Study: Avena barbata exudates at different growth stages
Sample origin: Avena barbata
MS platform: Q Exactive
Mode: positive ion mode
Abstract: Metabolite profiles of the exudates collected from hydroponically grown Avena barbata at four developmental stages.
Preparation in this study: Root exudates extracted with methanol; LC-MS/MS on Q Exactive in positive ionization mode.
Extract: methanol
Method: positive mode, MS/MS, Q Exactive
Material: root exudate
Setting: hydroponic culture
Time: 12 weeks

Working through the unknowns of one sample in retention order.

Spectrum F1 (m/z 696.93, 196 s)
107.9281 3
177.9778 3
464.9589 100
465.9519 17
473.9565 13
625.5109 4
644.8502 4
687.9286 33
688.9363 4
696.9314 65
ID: Likely inorganic or metal-containing ion.

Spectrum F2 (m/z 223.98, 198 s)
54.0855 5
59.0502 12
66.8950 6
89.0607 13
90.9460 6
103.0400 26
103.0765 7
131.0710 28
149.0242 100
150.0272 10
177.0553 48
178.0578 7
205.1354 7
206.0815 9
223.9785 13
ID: No confident match or formula.

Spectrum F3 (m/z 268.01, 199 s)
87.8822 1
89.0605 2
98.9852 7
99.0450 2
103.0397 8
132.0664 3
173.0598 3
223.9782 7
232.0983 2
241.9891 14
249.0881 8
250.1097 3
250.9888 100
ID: Likely inorganic or metal-containing ion.

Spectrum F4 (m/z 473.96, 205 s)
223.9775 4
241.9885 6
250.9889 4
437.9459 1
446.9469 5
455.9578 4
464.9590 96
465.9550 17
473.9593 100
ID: Likely inorganic or metal-containing ion.

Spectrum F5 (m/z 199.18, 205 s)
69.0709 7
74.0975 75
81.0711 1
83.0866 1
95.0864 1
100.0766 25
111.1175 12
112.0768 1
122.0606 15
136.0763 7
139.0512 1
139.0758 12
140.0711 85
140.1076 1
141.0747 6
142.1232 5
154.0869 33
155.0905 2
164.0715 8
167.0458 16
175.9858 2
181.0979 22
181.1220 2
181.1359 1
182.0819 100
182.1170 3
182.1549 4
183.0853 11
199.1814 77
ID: Fragments with one fitting formula: 111.1175 C8H15+, 100.0766 C5H10NO+.

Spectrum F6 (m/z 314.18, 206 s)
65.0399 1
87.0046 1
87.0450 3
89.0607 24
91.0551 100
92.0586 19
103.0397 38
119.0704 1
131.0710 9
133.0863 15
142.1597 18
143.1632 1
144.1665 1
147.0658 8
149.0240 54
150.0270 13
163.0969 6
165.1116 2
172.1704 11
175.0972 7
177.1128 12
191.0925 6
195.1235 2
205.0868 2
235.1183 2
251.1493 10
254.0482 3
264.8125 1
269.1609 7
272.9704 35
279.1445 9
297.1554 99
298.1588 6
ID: Probably not a sample metabolite as such: magnesium adduct ion, MgC12H26N4O4+.

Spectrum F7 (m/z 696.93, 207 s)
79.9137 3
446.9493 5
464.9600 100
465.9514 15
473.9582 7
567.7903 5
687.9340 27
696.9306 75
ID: Likely inorganic or metal-containing ion.

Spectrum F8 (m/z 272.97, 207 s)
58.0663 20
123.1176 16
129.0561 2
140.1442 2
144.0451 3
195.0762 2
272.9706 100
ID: Not annotated.

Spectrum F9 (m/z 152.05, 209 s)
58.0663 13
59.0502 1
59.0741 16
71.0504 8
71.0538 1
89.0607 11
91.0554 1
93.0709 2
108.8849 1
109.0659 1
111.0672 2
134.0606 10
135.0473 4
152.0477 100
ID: Fragments with one fitting formula: 89.0607 C4H9O2+. Often a marker: 89.0607 (polyethylene glycol unit); isomers are possible.

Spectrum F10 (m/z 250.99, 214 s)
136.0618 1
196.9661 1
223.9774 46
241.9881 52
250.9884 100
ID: Likely inorganic or metal-containing ion.

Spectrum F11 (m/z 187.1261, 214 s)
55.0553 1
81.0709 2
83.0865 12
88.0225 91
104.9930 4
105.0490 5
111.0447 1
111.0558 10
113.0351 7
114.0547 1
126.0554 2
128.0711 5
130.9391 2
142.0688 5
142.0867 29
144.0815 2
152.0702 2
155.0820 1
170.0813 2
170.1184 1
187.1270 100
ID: Fragments with one fitting formula: 83.0865 C6H11+.

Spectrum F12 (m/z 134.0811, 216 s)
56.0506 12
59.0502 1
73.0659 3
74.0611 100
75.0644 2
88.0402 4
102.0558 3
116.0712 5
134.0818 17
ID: Fragments with one fitting formula: 116.0712 C5H10NO2+.

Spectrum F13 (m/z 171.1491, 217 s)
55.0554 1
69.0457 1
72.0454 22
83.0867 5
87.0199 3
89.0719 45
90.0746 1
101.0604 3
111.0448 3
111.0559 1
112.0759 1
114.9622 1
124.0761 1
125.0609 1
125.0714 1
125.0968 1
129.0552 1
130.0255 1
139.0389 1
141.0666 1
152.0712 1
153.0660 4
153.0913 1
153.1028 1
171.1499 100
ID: Fragments with one fitting formula: 89.0719 C3H9N2O+.

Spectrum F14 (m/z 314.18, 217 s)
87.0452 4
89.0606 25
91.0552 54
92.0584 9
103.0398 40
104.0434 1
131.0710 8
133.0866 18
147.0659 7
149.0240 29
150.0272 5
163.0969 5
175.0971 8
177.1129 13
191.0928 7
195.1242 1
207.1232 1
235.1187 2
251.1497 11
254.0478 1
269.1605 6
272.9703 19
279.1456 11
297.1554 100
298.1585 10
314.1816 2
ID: Probably not a sample metabolite as such: magnesium adduct ion, MgC12H26N4O4+.

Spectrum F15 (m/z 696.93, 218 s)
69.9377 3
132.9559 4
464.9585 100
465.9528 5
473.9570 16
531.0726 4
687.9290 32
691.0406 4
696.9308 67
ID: Likely inorganic or metal-containing ion.

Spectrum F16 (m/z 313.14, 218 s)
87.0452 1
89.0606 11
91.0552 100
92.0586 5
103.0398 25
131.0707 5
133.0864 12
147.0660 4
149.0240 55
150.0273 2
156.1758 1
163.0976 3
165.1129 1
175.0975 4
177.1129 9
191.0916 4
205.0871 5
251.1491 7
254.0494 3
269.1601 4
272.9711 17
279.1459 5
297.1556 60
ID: Fragments with one fitting formula: 133.0864 C6H13O3+, 103.0398 C4H7O3+, 91.0552 C7H7+, 89.0606 C4H9O2+. Often a marker: 91.0552 (benzyl or tropylium); isomers are possible.
